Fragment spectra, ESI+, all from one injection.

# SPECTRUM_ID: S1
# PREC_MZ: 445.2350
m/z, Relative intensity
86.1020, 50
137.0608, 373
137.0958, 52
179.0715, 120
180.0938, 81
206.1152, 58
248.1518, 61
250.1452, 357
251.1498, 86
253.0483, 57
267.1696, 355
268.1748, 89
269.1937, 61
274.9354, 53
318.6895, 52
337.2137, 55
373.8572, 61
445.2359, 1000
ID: Likely formula C24H32N2O6 ([M+H]+, ion C24H33N2O6+). A better scan would help confirm this. Estimated probability 0.73. It comes off at 3.1 min.
Candidates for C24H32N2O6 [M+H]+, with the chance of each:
0.35 JBIR-94, COc1cc(CCC(=O)NCCCCNC(=O)CCc2ccc(O)c(OC)c2)ccc1O
0.65 other
Assigned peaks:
137.0608: C8H9O2+
137.0958: C9H13O+
179.0715: C10H11O3+
250.1452: C14H20NO3+
267.1696: C14H23N2O3+
445.2359: precursor

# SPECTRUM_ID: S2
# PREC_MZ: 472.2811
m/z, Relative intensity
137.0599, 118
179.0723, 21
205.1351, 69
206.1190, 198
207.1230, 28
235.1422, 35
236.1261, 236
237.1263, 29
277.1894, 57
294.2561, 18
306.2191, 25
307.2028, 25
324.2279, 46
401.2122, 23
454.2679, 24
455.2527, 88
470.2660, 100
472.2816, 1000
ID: Ion formula probably C26H38N3O5+. Estimated probability 0.64. It comes off at 2.6 min.
Candidates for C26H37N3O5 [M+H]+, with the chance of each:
0.07 COc1cc(CCC(=O)NCCCN(CCCCN)C(=O)CCc2ccc(O)cc2)ccc1O (in silico)
0.03 COc1cc(CCC(=O)NCCCCNCCCNC(=O)CCc2ccc(O)cc2)ccc1O (in silico)
0.90 other
Assigned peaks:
137.0599: C8H9O2+
205.1351: C12H17N2O+
206.1190: C12H16NO2+
235.1422: C13H19N2O2+
237.1263: C17H17O+
277.1894: C16H25N2O2+
294.2561: C17H32N3O+
324.2279: C17H30N3O3+
454.2679: C26H36N3O4+ loss of H2O
455.2527: C26H35N2O5+ loss of NH3
472.2816: precursor

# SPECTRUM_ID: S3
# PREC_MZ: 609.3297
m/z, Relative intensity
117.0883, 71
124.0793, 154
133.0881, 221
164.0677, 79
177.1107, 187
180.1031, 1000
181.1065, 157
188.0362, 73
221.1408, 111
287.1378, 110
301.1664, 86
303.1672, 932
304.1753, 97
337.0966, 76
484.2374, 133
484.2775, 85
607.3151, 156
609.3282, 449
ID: Likely formula C33H44N4O7 ([M+H]+, ion C33H45N4O7+). Estimated probability 0.76. It comes off at 3.8 min.
Assigned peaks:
180.1031: C10H14NO2+
304.1753: C14H26NO6+
337.0966: C17H13N4O4+
484.2374: C27H34NO7+
484.2775: C27H38N3O5+
609.3282: precursor

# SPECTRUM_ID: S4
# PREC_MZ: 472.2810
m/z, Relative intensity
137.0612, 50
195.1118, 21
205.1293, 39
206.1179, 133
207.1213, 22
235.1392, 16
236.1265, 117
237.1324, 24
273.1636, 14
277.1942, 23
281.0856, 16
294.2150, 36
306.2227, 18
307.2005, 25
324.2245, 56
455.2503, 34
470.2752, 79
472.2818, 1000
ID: Ion formula probably C26H38N3O5+. A better scan would help confirm this. Estimated probability 0.72. It comes off at 2.7 min.
Assigned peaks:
137.0612: C8H9O2+
195.1118: C10H15N2O2+
206.1179: C12H16NO2+
277.1942: C21H25+
306.2227: C22H28N+
307.2005: C17H27N2O3+
324.2245: C17H30N3O3+
455.2503: C26H35N2O5+ loss of NH3

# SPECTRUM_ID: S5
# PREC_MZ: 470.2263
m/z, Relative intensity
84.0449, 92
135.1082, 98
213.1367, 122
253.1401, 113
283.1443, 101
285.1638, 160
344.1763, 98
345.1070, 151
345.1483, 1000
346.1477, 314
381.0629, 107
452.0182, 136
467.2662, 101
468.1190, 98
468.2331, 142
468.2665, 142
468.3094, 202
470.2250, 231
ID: Small ions: 84.0449 C4H6NO+. No formula scored well. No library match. It comes off at 3.6 min.

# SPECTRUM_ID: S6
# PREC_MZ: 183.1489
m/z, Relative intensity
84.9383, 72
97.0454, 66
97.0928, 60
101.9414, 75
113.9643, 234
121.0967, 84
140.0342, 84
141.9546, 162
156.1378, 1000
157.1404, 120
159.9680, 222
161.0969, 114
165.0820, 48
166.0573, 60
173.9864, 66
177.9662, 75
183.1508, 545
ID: Likely formula C10H18N2O ([M+H]+, ion C10H19N2O+). Estimated probability 0.85. It comes off at 3.0 min.
Assigned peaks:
156.1378: C9H18NO+ loss of HCN
183.1508: precursor

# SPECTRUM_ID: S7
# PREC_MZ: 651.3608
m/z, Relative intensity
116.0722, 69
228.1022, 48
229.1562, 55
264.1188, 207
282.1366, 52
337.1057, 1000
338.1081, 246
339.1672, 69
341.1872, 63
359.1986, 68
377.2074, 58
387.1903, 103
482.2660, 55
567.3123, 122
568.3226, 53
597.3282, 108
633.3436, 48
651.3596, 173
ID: Likely formula C32H50N4O10 ([M+H]+, ion C32H51N4O10+). A better scan would help confirm this. Estimated probability 0.82. It comes off at 3.2 min.
Candidates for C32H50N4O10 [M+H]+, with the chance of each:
0.14 CC(C)CC(NC(=O)C(Cc1ccccc1)NCC(=O)C(O)C(O)C(O)CO)C(=O)NC(CC(C)C)C(=O)N1CCCC1C(=O)O (in silico)
0.86 other
Assigned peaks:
116.0722: C5H10NO2+
228.1022: C14H14NO2+
264.1188: C9H18N3O6+
377.2074: C20H29N2O5+
568.3226: C28H46N3O9+ loss of C4H5NO
597.3282: C32H45N4O7+ loss of 3 H2O
633.3436: C32H49N4O9+ loss of H2O
651.3596: precursor

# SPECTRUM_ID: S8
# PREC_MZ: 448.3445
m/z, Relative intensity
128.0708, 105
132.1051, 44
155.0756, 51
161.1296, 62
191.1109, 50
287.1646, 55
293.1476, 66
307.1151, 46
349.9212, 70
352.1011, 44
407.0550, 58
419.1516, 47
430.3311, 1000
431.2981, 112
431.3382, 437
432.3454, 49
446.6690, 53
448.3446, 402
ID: Ion formula probably C27H46NO4+. Estimated probability 0.89. It comes off at 3.6 min.
Assigned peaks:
128.0708: C6H10NO2+
430.3311: C27H44NO3+ loss of H2O
448.3446: precursor

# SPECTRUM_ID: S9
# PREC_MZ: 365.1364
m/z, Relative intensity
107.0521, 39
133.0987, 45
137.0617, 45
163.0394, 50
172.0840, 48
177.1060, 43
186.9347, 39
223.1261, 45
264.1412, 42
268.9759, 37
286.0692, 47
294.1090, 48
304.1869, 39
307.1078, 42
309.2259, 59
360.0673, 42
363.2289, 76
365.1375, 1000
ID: The ion is C20H22NaO5+. Another ion of the same compound would help confirm this. It comes off at 3.3 min.

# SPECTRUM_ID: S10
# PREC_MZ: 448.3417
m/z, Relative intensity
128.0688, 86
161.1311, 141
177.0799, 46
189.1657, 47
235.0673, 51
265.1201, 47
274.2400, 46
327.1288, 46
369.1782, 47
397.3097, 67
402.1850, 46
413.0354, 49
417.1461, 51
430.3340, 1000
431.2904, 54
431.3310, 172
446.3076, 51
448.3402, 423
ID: Ion formula probably C27H46NO4+. Estimated probability 0.55. It comes off at 3.7 min.
Assigned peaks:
128.0688: C6H10NO2+
161.1311: C12H17+
189.1657: C14H21+
274.2400: C15H32NO3+
430.3340: C27H44NO3+ loss of H2O
448.3402: precursor

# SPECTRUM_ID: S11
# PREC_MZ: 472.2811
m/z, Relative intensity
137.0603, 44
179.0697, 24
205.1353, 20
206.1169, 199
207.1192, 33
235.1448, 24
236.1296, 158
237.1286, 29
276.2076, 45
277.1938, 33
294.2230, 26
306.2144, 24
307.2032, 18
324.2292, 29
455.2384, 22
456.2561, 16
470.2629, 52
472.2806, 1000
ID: Likely formula C26H37N3O5 ([M+H]+, ion C26H38N3O5+). A better scan would help confirm this. Estimated probability 0.88. It comes off at 2.6 min.
Assigned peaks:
137.0603: C8H9O2+
179.0697: C10H11O3+
205.1353: C12H17N2O+
206.1169: C12H16NO2+
235.1448: C13H19N2O2+
236.1296: C13H18NO3+
237.1286: C17H17O+
276.2076: C16H26N3O+
294.2230: C21H28N+
472.2806: precursor

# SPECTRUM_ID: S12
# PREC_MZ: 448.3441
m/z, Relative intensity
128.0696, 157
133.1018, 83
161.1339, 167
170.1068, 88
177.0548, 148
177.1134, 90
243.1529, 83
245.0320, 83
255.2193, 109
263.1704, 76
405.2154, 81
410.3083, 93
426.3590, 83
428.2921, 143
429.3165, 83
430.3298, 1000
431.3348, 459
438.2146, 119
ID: Ion formula probably C27H46NO4+. Estimated probability 0.61. It comes off at 3.5 min.
Assigned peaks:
128.0696: C6H10NO2+
133.1018: C10H13+
161.1339: C12H17+
177.0548: C10H9O3+
430.3298: C27H44NO3+ loss of H2O

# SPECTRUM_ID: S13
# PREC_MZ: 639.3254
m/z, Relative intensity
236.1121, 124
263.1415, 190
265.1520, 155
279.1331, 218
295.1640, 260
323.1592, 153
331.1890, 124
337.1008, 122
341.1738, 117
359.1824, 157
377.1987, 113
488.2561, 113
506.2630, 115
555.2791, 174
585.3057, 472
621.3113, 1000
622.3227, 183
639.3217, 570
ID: Losses from the precursor: H2O to 621.3113. Ranked ion formulas (unconfirmed): C35H47N2O9+ (96% of fragment height). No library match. It comes off at 2.8 min.

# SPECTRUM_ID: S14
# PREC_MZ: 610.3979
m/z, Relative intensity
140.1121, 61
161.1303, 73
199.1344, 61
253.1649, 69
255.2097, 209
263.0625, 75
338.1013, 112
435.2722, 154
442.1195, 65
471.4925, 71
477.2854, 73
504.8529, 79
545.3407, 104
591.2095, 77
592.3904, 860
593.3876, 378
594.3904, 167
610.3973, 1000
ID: Ion formula probably C33H56NO9+. A better scan would help confirm this. Estimated probability 0.73. It comes off at 2.9 min.
Assigned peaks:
199.1344: C11H19O3+
253.1649: C11H25O6+
255.2097: C19H27+
435.2722: C25H39O6+
477.2854: C27H41O7+
545.3407: C32H49O7+ loss of CH7NO2
592.3904: C33H54NO8+ loss of H2O
610.3973: precursor

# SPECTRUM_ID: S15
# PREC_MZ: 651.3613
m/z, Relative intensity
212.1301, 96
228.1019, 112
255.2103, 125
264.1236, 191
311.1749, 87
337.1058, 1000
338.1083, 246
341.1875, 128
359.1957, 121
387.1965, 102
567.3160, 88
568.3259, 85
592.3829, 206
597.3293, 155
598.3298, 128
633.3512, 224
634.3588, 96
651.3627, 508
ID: Likely formula C32H50N4O10 ([M+H]+, ion C32H51N4O10+). A better scan would help confirm this. Estimated probability 0.78. It comes off at 3.2 min.
Candidates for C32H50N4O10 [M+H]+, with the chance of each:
0.13 CC(C)CC(NC(=O)C(Cc1ccccc1)NCC(=O)C(O)C(O)C(O)CO)C(=O)NC(CC(C)C)C(=O)N1CCCC1C(=O)O (in silico)
0.87 other
Assigned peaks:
228.1019: C14H14NO2+
255.2103: C19H27+
264.1236: C14H18NO4+
311.1749: C19H23N2O2+
568.3259: C28H46N3O9+ loss of C4H5NO
597.3293: C32H45N4O7+ loss of 3 H2O
598.3298: C29H48N3O10+ loss of C3H3N
633.3512: C32H49N4O9+ loss of H2O
651.3627: precursor

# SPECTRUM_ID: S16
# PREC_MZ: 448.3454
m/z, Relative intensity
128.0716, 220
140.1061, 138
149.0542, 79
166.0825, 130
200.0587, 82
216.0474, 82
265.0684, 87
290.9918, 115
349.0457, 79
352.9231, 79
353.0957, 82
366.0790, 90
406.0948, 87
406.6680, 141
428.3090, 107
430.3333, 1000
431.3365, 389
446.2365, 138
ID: Ion formula probably C27H46NO4+. A better scan would help confirm this. Estimated probability 0.87. It comes off at 3.6 min.
Assigned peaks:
128.0716: C6H10NO2+
140.1061: C8H14NO+
430.3333: C27H44NO3+ loss of H2O

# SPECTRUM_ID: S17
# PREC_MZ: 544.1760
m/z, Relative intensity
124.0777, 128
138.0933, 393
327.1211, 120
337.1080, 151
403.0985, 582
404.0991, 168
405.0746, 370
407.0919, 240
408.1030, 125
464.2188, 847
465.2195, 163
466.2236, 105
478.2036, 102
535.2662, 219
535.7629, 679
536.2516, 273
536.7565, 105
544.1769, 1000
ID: Losses from the precursor: SO3 to 464.2188. No formula scored well. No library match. It comes off at 2.7 min.

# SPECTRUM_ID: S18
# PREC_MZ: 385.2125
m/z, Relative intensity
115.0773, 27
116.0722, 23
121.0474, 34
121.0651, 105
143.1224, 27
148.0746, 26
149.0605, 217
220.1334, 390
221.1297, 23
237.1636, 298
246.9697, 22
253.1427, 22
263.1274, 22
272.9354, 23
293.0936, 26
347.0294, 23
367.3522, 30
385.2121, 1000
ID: Ion formula probably C22H29N2O4+. Estimated probability 0.58. It comes off at 3.2 min.
Assigned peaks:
116.0722: C5H10NO2+
121.0651: C8H9O+
148.0746: C9H10NO+
149.0605: C9H9O2+
220.1334: C13H18NO2+
237.1636: C18H21+
253.1427: C14H21O4+
263.1274: C15H19O4+
385.2121: precursor

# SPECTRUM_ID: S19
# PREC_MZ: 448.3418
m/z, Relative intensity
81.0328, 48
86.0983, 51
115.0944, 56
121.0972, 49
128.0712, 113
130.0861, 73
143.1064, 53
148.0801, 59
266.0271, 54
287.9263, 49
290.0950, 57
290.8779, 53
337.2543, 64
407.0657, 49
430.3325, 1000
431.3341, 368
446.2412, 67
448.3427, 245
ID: Ion formula probably C27H46NO4+. Estimated probability 0.80. It comes off at 3.6 min.
Assigned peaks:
81.0328: C5H5O+
128.0712: C6H10NO2+
130.0861: C6H12NO2+
143.1064: C8H15O2+
337.2543: C24H33O+
430.3325: C27H44NO3+ loss of H2O
448.3427: precursor

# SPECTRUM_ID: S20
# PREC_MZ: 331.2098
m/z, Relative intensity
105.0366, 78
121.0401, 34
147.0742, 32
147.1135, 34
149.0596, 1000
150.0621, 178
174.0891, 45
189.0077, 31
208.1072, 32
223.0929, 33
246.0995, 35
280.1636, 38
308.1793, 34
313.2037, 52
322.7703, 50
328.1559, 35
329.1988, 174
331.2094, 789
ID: Ranked ion formulas (unconfirmed): C17H31O6+ (40% of fragment height). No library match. It comes off at 3.1 min.

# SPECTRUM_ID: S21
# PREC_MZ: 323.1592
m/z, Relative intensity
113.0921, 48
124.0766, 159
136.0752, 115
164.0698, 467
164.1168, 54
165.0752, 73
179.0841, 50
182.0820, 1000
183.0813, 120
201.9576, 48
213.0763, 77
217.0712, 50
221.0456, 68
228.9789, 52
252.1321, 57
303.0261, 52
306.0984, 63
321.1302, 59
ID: Ion formula probably C16H23N2O5+. Estimated probability 0.51. It comes off at 2.6 min.
Assigned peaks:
124.0766: C7H10NO+
136.0752: C8H10NO+
164.0698: C9H10NO2+
179.0841: C14H11+
182.0820: C9H12NO3+
183.0813: C13H11O+
213.0763: C10H13O5+
221.0456: C11H9O5+

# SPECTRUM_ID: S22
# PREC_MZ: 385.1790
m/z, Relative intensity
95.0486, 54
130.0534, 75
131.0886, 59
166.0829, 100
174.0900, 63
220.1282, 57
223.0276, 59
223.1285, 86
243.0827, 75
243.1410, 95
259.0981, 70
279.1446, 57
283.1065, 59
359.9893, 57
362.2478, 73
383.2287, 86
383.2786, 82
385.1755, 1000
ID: Ion formula probably C21H25N2O5+. A better scan would help confirm this. It comes off at 3.4 min.

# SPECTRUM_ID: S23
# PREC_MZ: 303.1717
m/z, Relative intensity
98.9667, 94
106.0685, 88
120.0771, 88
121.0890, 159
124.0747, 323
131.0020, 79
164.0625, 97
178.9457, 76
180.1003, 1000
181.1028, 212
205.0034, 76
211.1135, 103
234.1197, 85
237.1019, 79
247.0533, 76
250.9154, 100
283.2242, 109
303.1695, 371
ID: Likely formula C17H22N2O3 ([M+H]+, ion C17H23N2O3+). A better scan would help confirm this. Estimated probability 0.85. It comes off at 3.2 min.
Assigned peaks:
124.0747: C7H10NO+
180.1003: C10H14NO2+
211.1135: C15H15O+ loss of C2H8N2O2
237.1019: C15H13N2O+ loss of C2H10O2
303.1695: precursor

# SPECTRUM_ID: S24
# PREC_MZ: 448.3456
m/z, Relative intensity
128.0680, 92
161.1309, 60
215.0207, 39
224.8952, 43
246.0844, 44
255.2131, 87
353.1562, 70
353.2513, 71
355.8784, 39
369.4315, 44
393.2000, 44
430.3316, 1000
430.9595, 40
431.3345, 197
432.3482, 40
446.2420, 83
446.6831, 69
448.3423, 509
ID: The ion is C27H46NO4+. A better scan would help confirm this. Estimated probability 0.98. It comes off at 3.7 min.
Assigned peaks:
161.1309: C12H17+
255.2131: C19H27+
353.2513: C24H33O2+ loss of C3H13NO2
430.3316: C27H44NO3+ loss of H2O
448.3423: precursor

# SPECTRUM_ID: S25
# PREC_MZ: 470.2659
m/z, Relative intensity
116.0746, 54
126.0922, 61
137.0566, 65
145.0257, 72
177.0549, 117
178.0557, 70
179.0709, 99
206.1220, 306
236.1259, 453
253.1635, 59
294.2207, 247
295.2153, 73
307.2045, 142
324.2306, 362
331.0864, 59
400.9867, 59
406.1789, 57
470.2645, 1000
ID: Ion formula probably C26H36N3O5+. A better scan would help confirm this. Estimated probability 0.78. It comes off at 2.6 min.
Assigned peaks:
126.0922: C7H12NO+
137.0566: C3H9N2O4+
145.0257: C4H5N2O4+
177.0549: C10H9O3+
179.0709: C10H11O3+
295.2153: C20H27N2+
470.2645: precursor

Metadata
Organism: Homo sapiens
MS platform: impact
Clinical group: healthy
Extract: ethanol-water (9:1)
Material: feces
Time: day 6
Method: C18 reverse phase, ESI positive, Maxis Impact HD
Data set: Malawi Legume Study
